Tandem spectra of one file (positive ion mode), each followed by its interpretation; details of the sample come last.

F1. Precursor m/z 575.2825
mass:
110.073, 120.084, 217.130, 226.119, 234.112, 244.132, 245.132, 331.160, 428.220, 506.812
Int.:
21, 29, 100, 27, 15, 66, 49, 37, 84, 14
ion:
-, -, C8H17N4O3+, C10H16N3O3+, C13H16NO3+, -, C19H17+, -, C23H30N3O5+, -
[M+H]+ of C27H38N6O8; a weak lead is NC(=O)CCC(NC(=O)C1CCCN1C(=O)C1CCCN1C(=O)C(N)Cc1ccccc1)C(=O)NC(CO)C(=O)O or something close to it. This scan alone may not settle the call. It comes off at 2.1 min.
Structure candidates for C27H38N6O8 [M+H]+, most likely first: NC(=O)CCC(NC(=O)C1CCCN1C(=O)C1CCCN1C(=O)C(N)Cc1ccccc1)C(=O)NC(CO)C(=O)O 61% | none of these 39%

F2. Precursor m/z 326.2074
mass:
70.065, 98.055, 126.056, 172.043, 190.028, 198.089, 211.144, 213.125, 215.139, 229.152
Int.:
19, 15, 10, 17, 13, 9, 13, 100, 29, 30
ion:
C4H8N+, -, C6H8NO2+, -, -, -, C11H19N2O2+, C10H17N2O3+, C10H19N2O3+, C11H21N2O3+ (loss of C5H7NO)
Likely formula C16H27N3O4 ([M+H]+, ion C16H28N3O4+). It comes off at 1.9 min.
Structure candidates for C16H27N3O4 [M+H]+, most likely first: Ile-Pro-Pro, CCC(C)C(N)C(=O)N1CCCC1C(=O)N1CCCC1C(=O)O 32% | Leu-Pro-Pro, CC(C)CC(N)C(=O)N1CCCC1C(=O)N1CCCC1C(=O)O 29% | none of these 39%

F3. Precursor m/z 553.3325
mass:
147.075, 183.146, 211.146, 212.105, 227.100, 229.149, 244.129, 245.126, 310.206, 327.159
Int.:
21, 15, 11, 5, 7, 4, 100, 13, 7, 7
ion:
-, -, -, -, -, -, C10H18N3O4+, -, C11H28N5O5+, C9H23N6O7+
Likely formula C26H44N6O7 ([M+H]+, ion C26H45N6O7+). This scan alone may not settle the call. It comes off at 2.1 min.
Structure candidates for C26H44N6O7 [M+H]+, most likely first: CC(C)CC(N)C(=O)N1CCCC1C(=O)NC(C(=O)N1CCCC1C(=O)NC(CCC(N)=O)C(=O)O)C(C)C 39% | CCC(C)C(N)C(=O)N1CCCC1C(=O)NC(C(=O)N1CCCC1C(=O)NC(CCC(N)=O)C(=O)O)C(C)C (in silico) 5% | none of these 56%

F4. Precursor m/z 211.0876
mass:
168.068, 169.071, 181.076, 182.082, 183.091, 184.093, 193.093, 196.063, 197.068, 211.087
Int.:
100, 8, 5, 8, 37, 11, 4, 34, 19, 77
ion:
-, -, C12H9N2+ (loss of CH2O), -, C12H11N2+ (loss of CO), -, -, -, -, C13H11N2O+ (precursor)
Likely Pyocyanin, C[n+]1c2ccccc2nc2c([O-])cccc21 (C13H10N2O, [M+H]+). Likely class: Diazanaphthalenes. It comes off at 1.8 min.
Structure candidates for C13H10N2O [M+H]+, most likely first: Pyocyanin, C[n+]1c2ccccc2nc2c([O-])cccc21 89% | none of these 11%

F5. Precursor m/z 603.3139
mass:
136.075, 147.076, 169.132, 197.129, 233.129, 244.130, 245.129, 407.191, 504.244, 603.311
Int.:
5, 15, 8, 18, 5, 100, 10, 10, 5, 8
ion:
C8H10NO+, C5H11N2O3+, -, C10H17N2O2+, C13H17N2O2+, C10H18N3O4+, C14H17N2O2+, -, C24H34N5O7+ (loss of C5H9NO), C29H43N6O8+ (precursor)
Likely CC(C)C(N)C(=O)N1CCCC1C(=O)NC(Cc1ccc(O)cc1)C(=O)N1CCCC1C(=O)NC(CCC(N)=O)C(=O)O or a close isomer (C29H42N6O8, [M+H]+). It comes off at 2.1 min.
Structure candidates for C29H42N6O8 [M+H]+, most likely first: CC(C)C(N)C(=O)N1CCCC1C(=O)NC(Cc1ccc(O)cc1)C(=O)N1CCCC1C(=O)NC(CCC(N)=O)C(=O)O 78% | none of these 22%

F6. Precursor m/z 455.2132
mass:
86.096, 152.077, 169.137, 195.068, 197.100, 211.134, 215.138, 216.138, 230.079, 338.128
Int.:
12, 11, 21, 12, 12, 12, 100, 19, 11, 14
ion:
C5H12N+, -, -, C11H7N4+, -, C12H19O3+, C10H19N2O3+, C14H18NO+, -, -
Likely formula C20H30N4O8 ([M+H]+, ion C20H31N4O8+). This scan alone may not settle the call. It comes off at 2.1 min.
Structure candidates for C20H30N4O8 [M+H]+, most likely first: CC(C)C(NC(=O)C1CCCN1C(=O)C(CCC(=O)O)NC(=O)C1CCC(=O)N1)C(=O)O (in silico) 18% | none of these 82%

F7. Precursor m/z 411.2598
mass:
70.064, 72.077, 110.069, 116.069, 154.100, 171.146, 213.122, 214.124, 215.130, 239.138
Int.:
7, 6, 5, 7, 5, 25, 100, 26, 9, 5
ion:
C4H8N+, -, -, -, -, -, C10H17N2O3+, -, -, C12H19N2O3+
[M+H]+ of C20H34N4O5; a weak lead is CC(C)C(N)C(=O)NC(C(=O)N1CCCC1C(=O)N1CCCC1C(=O)O)C(C)C or something close to it. This scan alone may not settle the call. It comes off at 2.0 min.
Structure candidates for C20H34N4O5 [M+H]+, most likely first: CC(C)C(N)C(=O)NC(C(=O)N1CCCC1C(=O)N1CCCC1C(=O)O)C(C)C 55% | none of these 45%

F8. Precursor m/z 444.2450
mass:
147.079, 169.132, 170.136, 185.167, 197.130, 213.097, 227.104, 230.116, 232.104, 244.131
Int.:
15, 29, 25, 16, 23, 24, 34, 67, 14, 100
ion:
C10H11O+, -, -, C10H21N2O+, -, -, -, -, C7H14N5O4+, -
Likely formula C19H33N5O7 ([M+H]+, ion C19H34N5O7+). This scan alone may not settle the call. It comes off at 1.8 min.

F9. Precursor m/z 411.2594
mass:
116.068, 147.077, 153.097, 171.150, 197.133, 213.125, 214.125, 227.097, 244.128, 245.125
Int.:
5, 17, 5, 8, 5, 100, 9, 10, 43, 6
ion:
-, C5H11N2O3+, -, C9H19N2O+, C15H17+, -, C14H16NO+, -, C10H18N3O4+, C9H17N4O4+
Likely CC(C)C(N)C(=O)NC(C(=O)N1CCCC1C(=O)N1CCCC1C(=O)O)C(C)C or a close isomer (C20H34N4O5, [M+H]+). It comes off at 1.9 min.
Structure candidates for C20H34N4O5 [M+H]+, most likely first: CC(C)C(N)C(=O)NC(C(=O)N1CCCC1C(=O)N1CCCC1C(=O)O)C(C)C 71% | none of these 29%

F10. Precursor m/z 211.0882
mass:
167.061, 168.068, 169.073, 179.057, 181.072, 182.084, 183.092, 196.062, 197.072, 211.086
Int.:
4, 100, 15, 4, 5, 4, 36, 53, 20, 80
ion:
C11H7N2+ (loss of C2H4O), -, -, -, -, -, C12H11N2+ (loss of CO), -, C12H9N2O+ (loss of CH2), C13H11N2O+ (precursor)
Likely Pyocyanin, C[n+]1c2ccccc2nc2c([O-])cccc21 (C13H10N2O, [M+H]+). It comes off at 1.8 min.
Structure candidates for C13H10N2O [M+H]+, most likely first: Pyocyanin, C[n+]1c2ccccc2nc2c([O-])cccc21 90% | none of these 10%

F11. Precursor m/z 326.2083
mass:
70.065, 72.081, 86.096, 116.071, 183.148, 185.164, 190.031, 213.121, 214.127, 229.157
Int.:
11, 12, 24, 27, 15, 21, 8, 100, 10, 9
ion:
C4H8N+, C4H10N+, C5H12N+, C5H10NO2+, C10H19N2O+, C10H21N2O+, -, C10H17N2O3+, -, -
[M+H]+ of C16H27N3O4; a weak lead is Ile-Pro-Pro, CCC(C)C(N)C(=O)N1CCCC1C(=O)N1CCCC1C(=O)O or something close to it. Likely class: Polypeptides. It comes off at 2.0 min.
Structure candidates for C16H27N3O4 [M+H]+, most likely first: Ile-Pro-Pro, CCC(C)C(N)C(=O)N1CCCC1C(=O)N1CCCC1C(=O)O 32% | Leu-Pro-Pro, CC(C)CC(N)C(=O)N1CCCC1C(=O)N1CCCC1C(=O)O 26% | none of these 42%

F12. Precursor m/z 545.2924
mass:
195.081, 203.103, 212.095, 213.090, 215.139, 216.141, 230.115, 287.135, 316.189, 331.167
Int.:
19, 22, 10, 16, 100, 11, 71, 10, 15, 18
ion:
C14H11O+, -, -, -, C10H19N2O3+, -, -, -, -, -
Tentative composition C23H41N6O9+. It comes off at 1.8 min.
Structure candidates for C23H40N6O9 [M+H]+, most likely first: CCC(C)C(N)C(=O)NC(C(=O)NC(C(=O)NC(CC(N)=O)C(=O)N1CCCC1C(=O)O)C(C)O)C(C)O 22% | CC(C)CC(NC(=O)C(NC(=O)C1CCCN1C(=O)C(N)C(C)O)C(C)O)C(=O)NC(CC(N)=O)C(=O)O 3% | none of these 75%

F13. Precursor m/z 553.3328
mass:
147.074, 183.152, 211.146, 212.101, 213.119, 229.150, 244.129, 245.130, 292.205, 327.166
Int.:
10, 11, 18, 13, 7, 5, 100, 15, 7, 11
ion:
-, -, -, -, C5H17N4O5+, -, C10H18N3O4+, -, -, C14H23N4O5+
[M+H]+ of C26H44N6O7; a weak lead is CC(C)CC(N)C(=O)N1CCCC1C(=O)NC(C(=O)N1CCCC1C(=O)NC(CCC(N)=O)C(=O)O)C(C)C or something close to it. It comes off at 2.1 min.
Structure candidates for C26H44N6O7 [M+H]+, most likely first: CC(C)CC(N)C(=O)N1CCCC1C(=O)NC(C(=O)N1CCCC1C(=O)NC(CCC(N)=O)C(=O)O)C(C)C 50% | CCC(C)C(N)C(=O)N1CCCC1C(=O)NC(C(=O)N1CCCC1C(=O)NC(CCC(N)=O)C(=O)O)C(C)C (in silico) 7% | none of these 43%

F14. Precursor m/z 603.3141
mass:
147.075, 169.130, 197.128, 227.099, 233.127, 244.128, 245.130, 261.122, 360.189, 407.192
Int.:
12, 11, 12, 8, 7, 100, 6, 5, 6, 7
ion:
-, -, C10H17N2O2+, C5H15N4O6+, -, C10H18N3O4+, -, -, -, -
Likely CC(C)C(N)C(=O)N1CCCC1C(=O)NC(Cc1ccc(O)cc1)C(=O)N1CCCC1C(=O)NC(CCC(N)=O)C(=O)O or a close isomer (C29H42N6O8, [M+H]+). It comes off at 2.1 min.
Structure candidates for C29H42N6O8 [M+H]+, most likely first: CC(C)C(N)C(=O)N1CCCC1C(=O)NC(Cc1ccc(O)cc1)C(=O)N1CCCC1C(=O)NC(CCC(N)=O)C(=O)O 77% | none of these 23%

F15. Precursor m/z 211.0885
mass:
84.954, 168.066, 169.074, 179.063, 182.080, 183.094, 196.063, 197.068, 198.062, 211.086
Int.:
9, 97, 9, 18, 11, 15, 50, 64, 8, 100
Tentative composition C13H11N2O+. This scan alone may not settle the call. Much of the strong signal is not assigned to this ion. It comes off at 1.9 min.

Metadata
Organism: Pseudomonas aeruginosa
Acquired on: microTOF LC
Strain: PA14
Extract: ethyl acetate/methanol
Genotype: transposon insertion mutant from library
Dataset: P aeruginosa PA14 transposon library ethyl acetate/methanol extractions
Tags: proteomics
